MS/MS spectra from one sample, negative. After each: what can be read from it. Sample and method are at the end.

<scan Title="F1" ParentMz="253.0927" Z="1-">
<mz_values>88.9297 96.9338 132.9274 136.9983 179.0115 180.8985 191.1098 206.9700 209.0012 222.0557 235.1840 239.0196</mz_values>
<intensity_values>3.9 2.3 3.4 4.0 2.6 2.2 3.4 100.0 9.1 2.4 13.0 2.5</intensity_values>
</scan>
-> Ion formula probably C9H17O8-. This scan alone may not settle the call. Some main peaks are unassigned, so the spectrum may be mixed. RT = 1123 s CE 35.

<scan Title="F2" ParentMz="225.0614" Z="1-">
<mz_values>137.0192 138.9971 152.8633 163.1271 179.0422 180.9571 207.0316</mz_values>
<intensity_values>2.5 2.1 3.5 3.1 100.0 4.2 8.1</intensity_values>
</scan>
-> Ion formula probably C7H13O8-. This scan alone may not settle the call. Some main peaks are unassigned, so the spectrum may be mixed. RT = 1128 s CE 35.

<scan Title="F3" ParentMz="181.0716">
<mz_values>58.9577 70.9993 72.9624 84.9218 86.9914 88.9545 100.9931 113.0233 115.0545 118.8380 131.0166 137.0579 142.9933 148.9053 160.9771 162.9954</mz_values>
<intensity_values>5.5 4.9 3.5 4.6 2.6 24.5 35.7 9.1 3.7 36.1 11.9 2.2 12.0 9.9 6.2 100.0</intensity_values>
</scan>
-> Ion formula probably C6H13O6-. Some main peaks are unassigned, so the spectrum may be mixed. RT = 1131 s CE 35.

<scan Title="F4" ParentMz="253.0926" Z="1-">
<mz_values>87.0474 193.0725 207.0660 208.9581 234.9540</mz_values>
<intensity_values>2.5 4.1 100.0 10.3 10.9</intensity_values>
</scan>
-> Ion formula probably C9H17O8-. Some main peaks are unassigned, so the spectrum may be mixed. RT = 1153 s CE 35.

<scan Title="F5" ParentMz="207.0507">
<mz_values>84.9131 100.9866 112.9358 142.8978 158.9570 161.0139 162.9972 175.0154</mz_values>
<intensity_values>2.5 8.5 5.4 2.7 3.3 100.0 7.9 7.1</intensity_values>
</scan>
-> Ion formula probably C7H11O7-. This scan alone may not settle the call. Some main peaks are unassigned, so the spectrum may be mixed. RT = 1159 s CE 35.

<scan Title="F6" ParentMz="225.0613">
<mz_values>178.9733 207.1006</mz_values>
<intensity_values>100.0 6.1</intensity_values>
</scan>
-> Ion formula probably C7H13O8-. This scan alone may not settle the call. Some main peaks are unassigned, so the spectrum may be mixed. RT = 1164 s CE 35.

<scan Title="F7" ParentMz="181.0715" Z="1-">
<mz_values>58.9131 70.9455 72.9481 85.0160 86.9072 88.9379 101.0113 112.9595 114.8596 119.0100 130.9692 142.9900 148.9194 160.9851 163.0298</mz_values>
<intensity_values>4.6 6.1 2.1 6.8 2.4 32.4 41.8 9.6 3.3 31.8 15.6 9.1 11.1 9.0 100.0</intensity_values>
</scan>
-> Ion formula probably C6H13O6-. Some main peaks are unassigned, so the spectrum may be mixed. RT = 1167 s CE 35.

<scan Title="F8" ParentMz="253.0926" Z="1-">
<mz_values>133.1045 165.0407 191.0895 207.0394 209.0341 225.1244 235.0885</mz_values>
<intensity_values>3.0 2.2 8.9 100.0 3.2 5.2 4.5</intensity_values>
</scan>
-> The ion is C9H17O8-. This scan alone may not settle the call. Some main peaks are unassigned, so the spectrum may be mixed. RT = 1197 s CE 35.

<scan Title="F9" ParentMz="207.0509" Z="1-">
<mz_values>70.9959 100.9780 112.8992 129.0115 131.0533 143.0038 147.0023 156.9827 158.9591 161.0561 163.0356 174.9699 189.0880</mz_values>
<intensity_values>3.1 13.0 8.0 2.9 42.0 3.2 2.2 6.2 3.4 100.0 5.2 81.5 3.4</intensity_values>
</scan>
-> Ion formula probably C7H11O7-. Some main peaks are unassigned, so the spectrum may be mixed. RT = 1200 s CE 35.

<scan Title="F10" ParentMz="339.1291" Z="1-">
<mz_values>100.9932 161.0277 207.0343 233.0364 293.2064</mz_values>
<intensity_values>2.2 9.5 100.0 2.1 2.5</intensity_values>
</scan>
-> Candidate ion formulas, none certain: C18H19N4OS- 0.09. RT = 1202 s CE 35.

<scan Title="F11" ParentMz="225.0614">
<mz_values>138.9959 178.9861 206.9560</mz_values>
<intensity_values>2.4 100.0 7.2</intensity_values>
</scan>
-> Ion formula probably C7H13O8-. Some main peaks are unassigned, so the spectrum may be mixed. RT = 1203 s CE 35.

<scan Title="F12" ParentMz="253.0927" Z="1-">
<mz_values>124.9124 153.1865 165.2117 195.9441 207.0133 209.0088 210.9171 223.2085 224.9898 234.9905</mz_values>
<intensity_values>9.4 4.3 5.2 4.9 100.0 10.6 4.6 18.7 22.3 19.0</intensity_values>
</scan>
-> Ion formula probably C9H17O8-. Some main peaks are unassigned, so the spectrum may be mixed. RT = 1258 s CE 35.

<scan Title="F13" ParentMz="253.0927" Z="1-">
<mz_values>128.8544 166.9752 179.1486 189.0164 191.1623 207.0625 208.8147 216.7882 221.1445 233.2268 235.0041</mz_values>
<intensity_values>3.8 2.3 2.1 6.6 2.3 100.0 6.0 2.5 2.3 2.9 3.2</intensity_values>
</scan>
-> Ion formula probably C9H17O8-. This scan alone may not settle the call. Some main peaks are unassigned, so the spectrum may be mixed. RT = 1290 s CE 35.

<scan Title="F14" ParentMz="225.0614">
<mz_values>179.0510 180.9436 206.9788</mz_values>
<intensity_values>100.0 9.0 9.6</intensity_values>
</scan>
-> Ion formula probably C7H13O8-. Some main peaks are unassigned, so the spectrum may be mixed. RT = 1304 s CE 35.

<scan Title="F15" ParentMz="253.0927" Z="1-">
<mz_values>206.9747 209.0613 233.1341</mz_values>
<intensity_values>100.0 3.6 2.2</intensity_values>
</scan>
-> Ion formula probably C9H17O8-. This scan alone may not settle the call. Some main peaks are unassigned, so the spectrum may be mixed. RT = 1323 s CE 35.

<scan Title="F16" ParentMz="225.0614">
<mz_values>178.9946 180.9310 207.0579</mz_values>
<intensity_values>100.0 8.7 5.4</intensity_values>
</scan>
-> Ion formula probably C7H13O8-. Some main peaks are unassigned, so the spectrum may be mixed. RT = 1343 s CE 35.

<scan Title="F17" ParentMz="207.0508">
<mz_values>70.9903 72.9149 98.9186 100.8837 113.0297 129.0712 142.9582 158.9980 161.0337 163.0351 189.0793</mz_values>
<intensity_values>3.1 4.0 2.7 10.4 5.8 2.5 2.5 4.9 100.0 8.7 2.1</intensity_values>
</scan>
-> Ion formula probably C7H11O7-. This scan alone may not settle the call. Some main peaks are unassigned, so the spectrum may be mixed. RT = 1353 s CE 35.

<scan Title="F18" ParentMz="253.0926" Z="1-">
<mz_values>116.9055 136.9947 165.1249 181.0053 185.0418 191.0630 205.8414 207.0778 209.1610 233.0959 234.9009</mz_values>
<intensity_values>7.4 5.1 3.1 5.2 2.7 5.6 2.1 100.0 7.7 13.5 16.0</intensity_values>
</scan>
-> Ion formula probably C9H17O8-. This scan alone may not settle the call. Some main peaks are unassigned, so the spectrum may be mixed. RT = 1363 s CE 35.

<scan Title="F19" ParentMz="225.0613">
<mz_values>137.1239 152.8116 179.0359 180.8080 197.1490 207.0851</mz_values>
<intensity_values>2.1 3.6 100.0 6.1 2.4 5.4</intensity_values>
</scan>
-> Ion formula probably C7H13O8-. Another ion of the same compound would help confirm this. Some main peaks are unassigned, so the spectrum may be mixed. The spectrum may be mixed. RT = 1376 s CE 35.

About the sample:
Listed for the study as a whole: Petroselinum crispum, blank sample
Acquired on: LTQ-FT (Thermo Fisher Scientific)
This injection: treatment: cultivation shelf grown, 15N labeled; tissue: root; cultivar: Paramount; organism: Petroselinum crispum
Dataset: LC-MS analysis of parsley
